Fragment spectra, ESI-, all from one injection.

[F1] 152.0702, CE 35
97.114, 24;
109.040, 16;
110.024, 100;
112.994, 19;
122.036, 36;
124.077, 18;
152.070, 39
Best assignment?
Neutral losses: C3H6 to 110.024. By mass alone: 124.077 C7H10NO-, 122.036 C5H4N3O-, 109.040 C5H5N2O-. No confident formula. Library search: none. The spectrum may be mixed. Observed at 5.4 min.

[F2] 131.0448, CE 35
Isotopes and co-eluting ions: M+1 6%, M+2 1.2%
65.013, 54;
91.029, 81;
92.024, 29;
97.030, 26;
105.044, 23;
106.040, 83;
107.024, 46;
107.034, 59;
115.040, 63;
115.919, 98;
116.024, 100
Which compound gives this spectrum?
No confident formula. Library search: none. Observed at 6.9 min.

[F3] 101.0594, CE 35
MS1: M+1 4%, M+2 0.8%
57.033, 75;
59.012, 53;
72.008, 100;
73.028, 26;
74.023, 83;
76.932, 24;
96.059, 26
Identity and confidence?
Neutral losses: C2H4 to 73.028, C3H6 to 59.012. No confident formula. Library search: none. Observed at 7.7 min.

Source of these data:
Organism: Mus musculus
MS platform: Thermo Q Exactive Orbitrap
Material: placenta
Method: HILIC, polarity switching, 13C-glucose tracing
Genotype: Akita (diabetic dam)
This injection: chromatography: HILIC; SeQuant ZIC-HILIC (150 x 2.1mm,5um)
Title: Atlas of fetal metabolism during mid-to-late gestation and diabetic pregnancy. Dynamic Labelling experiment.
